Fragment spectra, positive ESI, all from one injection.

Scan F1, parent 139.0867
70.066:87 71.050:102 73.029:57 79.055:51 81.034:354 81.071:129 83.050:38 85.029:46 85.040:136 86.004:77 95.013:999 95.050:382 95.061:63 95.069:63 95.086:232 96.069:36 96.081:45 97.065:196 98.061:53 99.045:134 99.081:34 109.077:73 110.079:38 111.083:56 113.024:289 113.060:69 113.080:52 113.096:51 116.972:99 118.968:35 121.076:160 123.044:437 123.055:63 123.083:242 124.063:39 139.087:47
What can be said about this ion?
Ion formula probably C7H11N2O+. Some main peaks are unassigned, so the spectrum may be mixed. Observed at 7.5 min.

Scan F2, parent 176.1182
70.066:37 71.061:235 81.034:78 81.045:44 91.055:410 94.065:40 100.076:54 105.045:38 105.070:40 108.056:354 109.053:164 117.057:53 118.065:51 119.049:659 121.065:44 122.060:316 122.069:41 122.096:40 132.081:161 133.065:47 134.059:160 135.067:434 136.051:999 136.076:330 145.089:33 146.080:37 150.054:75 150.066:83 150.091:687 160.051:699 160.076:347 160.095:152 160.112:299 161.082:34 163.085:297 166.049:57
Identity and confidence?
Ion formula C10H14N3+; adduct and structure open. This scan alone may not settle the call. Some main peaks are unassigned, so the spectrum may be mixed. Observed at 7.4 min.

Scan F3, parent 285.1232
70.066:468[C4H8N+] 72.081:117[C4H10N+] 81.070:163[C6H9+] 84.081:185[C5H10N+] 86.061:117[C4H8NO+] 86.097:203 88.040:125[C3H6NO2+] 91.055:126[C7H7+] 111.056:174[C5H7N2O+] 116.071:304[C5H10NO2+] 120.081:288[C8H10N+] 121.065:501[C8H9O+] 122.060:117[C7H8NO+] 123.117:212 128.072:130 128.082:120 128.107:506 144.102:163 145.049:143 150.091:149[C9H12NO+] 152.071:120[C8H10NO2+] 158.060:306[C10H8NO+] 167.081:310[C8H11N2O2+] 172.112:140[C12H14N+] 174.088:474 181.134:159 197.071:425[C12H9N2O+] 202.107:138 227.082:268[C13H11N2O2+] 227.139:200 241.103:142 259.116:314 269.093:999[C15H13N2O3+] 269.129:357 269.188:112 270.111:221
Which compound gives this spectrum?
C16H17N2O3+; most likely C16H16N2O3 as [M+H]+. No structure assigned. This scan alone may not settle the call. Observed at 7.8 min.

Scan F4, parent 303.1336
195.092:999[C13H11N2+] 206.084:35 207.092:125[C14H11N2+] 225.102:51[C14H13N2O+] 267.112:32 285.123:600[C16H17N2O3+] 303.134:413[C16H19N2O4+ (precursor)]
What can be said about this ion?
Tentatively Aspergillspin B, OCC(O)C(O)CC(O)c1nccc2c1[nH]c1ccccc12 (C16H18N2O4, [M+H]+). Class: Harmala alkaloids. Observed at 7.7 min.
Structure candidates for C16H18N2O4 [M+H]+, most likely first: Aspergillspin B, OCC(O)C(O)CC(O)c1nccc2c1[nH]c1ccccc12, p=62%; not listed, p=38%

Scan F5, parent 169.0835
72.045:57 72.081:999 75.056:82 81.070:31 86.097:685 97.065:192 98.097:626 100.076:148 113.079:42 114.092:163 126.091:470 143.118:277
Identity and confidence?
Small ions: 100.076 C5H10NO+, 97.065 C6H9O+, 75.056 C2H7N2O+. Observed at 7.7 min.

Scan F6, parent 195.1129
70.066:103[C4H8N+] 72.081:62[C4H10N+] 84.081:209[C5H10N+] 86.061:60[C4H8NO+] 94.065:62[C6H8N+] 95.050:73[C6H7O+] 99.092:73[C5H11N2+] 105.070:63[C8H9+] 109.065:70[C7H9O+] 119.061:73[C7H7N2+] 121.076:71[C7H9N2+] 123.045:53[C7H7O2+] 123.063:57 123.081:56[C8H11O+] 133.065:53[C9H9O+] 133.076:56[C8H9N2+] 135.092:104[C8H11N2+] 137.060:76[C8H9O2+] 137.071:87[C7H9N2O+] 137.107:999[C8H13N2+] 148.063:63 149.071:317[C8H9N2O+] 149.107:171[C9H13N2+] 151.031:175 151.075:174[C9H11O2+] 151.087:180[C8H11N2O+] 152.091:100 153.102:168[C8H13N2O+] 154.106:80 165.066:134[C8H9N2O2+] 169.133:66 179.067:86 179.082:332[C9H11N2O2+] 179.117:595 180.138:61 183.113:801
Best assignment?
C10H15N2O2+; most likely C10H14N2O2 as [M+H]+. No structure assigned. Observed at 7.6 min.

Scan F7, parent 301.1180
169.076:33 185.071:120[C11H9N2O+] 211.087:399[C13H11N2O+] 213.066:34 223.087:30 235.087:47[C15H11N2O+] 239.081:267[C14H11N2O2+] 247.087:59[C16H11N2O+] 265.097:59[C16H13N2O2+] 283.108:999[C16H15N2O3+] 301.119:191[C16H17N2O4+ (precursor)]
Annotation?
Tentatively 3,4,5-trihydroxy-1-(9H-pyrido[3,4-b]indol-1-yl)pentan-1-one, O=C(CC(O)C(O)CO)c1nccc2c1[nH]c1ccccc12 (C16H16N2O4, [M+H]+). Observed at 7.8 min.
Structure candidates for C16H16N2O4 [M+H]+, most likely first: 3,4,5-trihydroxy-1-(9H-pyrido[3,4-b]indol-1-yl)pentan-1-one, O=C(CC(O)C(O)CO)c1nccc2c1[nH]c1ccccc12, p=64%; 3,4,5-trihydroxy-2-(9H-pyrido[3,4-b]indol-1-yl)pentanal, O=CC(c1nccc2c1[nH]c1ccccc12)C(O)C(O)CO, p=3%; not listed, p=33%

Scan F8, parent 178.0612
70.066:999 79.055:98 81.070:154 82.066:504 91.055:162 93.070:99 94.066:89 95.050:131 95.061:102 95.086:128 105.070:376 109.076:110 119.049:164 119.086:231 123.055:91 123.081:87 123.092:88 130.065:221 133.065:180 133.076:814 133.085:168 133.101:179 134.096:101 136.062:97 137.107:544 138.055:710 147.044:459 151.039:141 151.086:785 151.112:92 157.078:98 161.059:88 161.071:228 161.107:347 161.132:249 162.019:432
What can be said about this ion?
Small ions: 136.062 C5H6N5+, 130.065 C9H8N+, 123.081 C8H11O+, 123.055 C6H7N2O+, 105.070 C8H9+, 95.061 C5H7N2+, 95.050 C6H7O+, 94.066 C6H8N+, 82.066 C5H8N+, 79.055 C6H7+, 70.066 C4H8N+. Possible markers: 130.065 (indole methylene), 70.066 (proline immonium). Observed at 7.7 min.

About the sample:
Organism listed for the study: Streptomyces
Instrument: Q Exactive
Study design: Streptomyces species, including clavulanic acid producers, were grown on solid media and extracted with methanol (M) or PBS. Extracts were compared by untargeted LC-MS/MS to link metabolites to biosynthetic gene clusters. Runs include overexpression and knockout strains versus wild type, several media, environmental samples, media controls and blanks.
Run details: extract: methanol; medium: MYM; genotype: wild type
Project: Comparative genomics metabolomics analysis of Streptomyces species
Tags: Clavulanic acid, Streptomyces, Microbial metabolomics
